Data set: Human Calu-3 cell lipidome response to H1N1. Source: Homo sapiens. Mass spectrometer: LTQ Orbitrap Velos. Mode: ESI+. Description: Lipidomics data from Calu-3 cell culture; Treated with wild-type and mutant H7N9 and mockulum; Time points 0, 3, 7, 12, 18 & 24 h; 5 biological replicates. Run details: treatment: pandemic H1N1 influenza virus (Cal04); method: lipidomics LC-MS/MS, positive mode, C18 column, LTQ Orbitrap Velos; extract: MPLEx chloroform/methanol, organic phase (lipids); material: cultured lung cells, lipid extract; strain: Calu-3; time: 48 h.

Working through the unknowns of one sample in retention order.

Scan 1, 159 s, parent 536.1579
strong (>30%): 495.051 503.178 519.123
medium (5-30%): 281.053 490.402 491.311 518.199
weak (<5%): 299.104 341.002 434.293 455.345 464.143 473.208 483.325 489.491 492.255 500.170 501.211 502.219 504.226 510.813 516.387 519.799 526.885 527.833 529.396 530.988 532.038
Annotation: Reads as siloxane background ion. A better scan would help confirm this.

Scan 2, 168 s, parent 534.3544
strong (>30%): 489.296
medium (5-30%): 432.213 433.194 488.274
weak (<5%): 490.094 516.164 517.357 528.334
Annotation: Mass differences fit C2H7N to 489.296. Formula candidates: C25H54NNaO7P+ (38% of fragment height); C27H53NO7P+ (38% of fragment height).

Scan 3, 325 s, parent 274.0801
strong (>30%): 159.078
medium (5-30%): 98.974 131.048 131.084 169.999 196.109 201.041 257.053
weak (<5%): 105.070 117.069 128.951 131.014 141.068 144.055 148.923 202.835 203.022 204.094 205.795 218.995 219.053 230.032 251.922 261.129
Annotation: Mass differences fit NH3 to 257.053. Formula candidates: C11H13N3NaO4+ (61% of fragment height).

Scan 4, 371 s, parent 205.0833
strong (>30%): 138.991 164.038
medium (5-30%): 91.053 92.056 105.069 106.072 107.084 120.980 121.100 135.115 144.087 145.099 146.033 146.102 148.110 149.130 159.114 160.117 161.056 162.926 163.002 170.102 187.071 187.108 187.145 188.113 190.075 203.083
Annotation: Ion formula probably C10H14NaO3+. This spectrum alone may not be enough to confirm it.

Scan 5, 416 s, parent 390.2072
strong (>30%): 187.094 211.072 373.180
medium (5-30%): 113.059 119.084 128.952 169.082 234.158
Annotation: Mass differences fit NH3 to 373.180. Formula candidates: C17H32N3O5S+ (84% of fragment height).

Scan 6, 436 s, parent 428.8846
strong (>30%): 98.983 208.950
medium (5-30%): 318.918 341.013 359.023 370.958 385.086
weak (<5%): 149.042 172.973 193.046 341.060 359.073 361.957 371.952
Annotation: Reads as inorganic or metal-containing ion.

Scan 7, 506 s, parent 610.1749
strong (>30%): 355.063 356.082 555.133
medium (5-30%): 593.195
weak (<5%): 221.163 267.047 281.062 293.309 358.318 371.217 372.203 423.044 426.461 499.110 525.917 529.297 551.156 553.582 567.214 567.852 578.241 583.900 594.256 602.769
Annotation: Formula candidates: C20H37NO18P+ (63% of fragment height).

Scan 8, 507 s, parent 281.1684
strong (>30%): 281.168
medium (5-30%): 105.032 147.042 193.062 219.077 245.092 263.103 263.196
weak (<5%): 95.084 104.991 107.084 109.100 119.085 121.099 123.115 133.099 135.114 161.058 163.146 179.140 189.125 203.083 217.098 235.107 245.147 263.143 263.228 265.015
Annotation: Mass differences fit 2 H2O to 245.147. By mass alone: 119.085 C9H11+.

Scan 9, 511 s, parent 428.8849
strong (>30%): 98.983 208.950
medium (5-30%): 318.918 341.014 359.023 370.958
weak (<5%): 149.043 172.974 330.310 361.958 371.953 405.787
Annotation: Reads as inorganic or metal-containing ion.

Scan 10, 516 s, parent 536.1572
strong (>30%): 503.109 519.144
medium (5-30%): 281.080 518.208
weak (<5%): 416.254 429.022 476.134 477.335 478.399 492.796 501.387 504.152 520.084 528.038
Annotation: Reads as siloxane background ion. A better scan would help confirm this.

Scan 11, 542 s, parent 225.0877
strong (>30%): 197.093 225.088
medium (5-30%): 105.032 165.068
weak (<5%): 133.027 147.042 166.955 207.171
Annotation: Mass differences fit CO to 197.093, C2H4O2 to 165.068.

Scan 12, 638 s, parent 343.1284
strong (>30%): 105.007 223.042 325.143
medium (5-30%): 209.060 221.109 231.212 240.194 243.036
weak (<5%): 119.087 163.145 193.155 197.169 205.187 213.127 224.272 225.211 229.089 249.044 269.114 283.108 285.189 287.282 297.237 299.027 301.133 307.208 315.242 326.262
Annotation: Ion formula probably C18H19N2O5+.
Annotated peaks: 209.060 = C14H9O2+

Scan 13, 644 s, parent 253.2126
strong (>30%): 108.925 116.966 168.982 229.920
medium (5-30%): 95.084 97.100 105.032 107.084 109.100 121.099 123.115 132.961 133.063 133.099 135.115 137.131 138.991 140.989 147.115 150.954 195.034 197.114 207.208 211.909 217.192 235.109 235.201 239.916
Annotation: Mass differences fit H2O to 235.201, 2 H2O to 217.192.

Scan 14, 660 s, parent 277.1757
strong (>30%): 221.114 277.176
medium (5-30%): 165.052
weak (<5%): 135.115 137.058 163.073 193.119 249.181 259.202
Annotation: Ion formula probably C12H25N2O5+. This spectrum alone may not be enough to confirm it.
Annotated peaks: 277.176 = precursor; 221.114 = C8H17N2O5+ (loss of C4H8); 193.119 = C7H17N2O4+ (loss of C5H8O)

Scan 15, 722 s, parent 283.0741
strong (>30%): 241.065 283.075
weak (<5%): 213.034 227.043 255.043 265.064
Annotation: Formula candidates: C20H11O2+ (90% of fragment height).

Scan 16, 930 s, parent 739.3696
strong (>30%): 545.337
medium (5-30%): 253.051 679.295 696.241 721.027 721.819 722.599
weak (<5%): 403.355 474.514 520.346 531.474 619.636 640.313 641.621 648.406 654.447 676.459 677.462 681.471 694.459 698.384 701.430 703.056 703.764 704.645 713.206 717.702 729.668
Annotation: Ion formula probably C42H51N4O8+. Likely class: Harmala alkaloids.
Annotated peaks: 545.337 = C34H45N2O4+

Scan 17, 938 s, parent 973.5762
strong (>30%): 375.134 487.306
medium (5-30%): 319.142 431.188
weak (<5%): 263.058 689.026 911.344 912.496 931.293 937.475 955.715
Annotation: Ion formula probably C54H82N2NaO12+.
Annotated peaks: 319.142 = C18H20N2NaO2+

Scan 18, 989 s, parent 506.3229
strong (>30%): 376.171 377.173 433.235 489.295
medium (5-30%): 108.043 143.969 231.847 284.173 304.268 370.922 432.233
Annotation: Mass differences fit NH3 to 489.295. Formula candidates: C27H44N3O6+ (55% of fragment height). If C27H44N3O6+: assigned ions: 489.295 C27H41N2O6+, 433.235 C23H33N2O6+, 377.173 C19H25N2O6+.

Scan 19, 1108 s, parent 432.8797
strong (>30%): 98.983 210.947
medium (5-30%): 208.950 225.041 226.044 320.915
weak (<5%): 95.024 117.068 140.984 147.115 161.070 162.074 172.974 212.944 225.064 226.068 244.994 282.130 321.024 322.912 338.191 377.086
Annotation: Reads as inorganic or metal-containing ion.
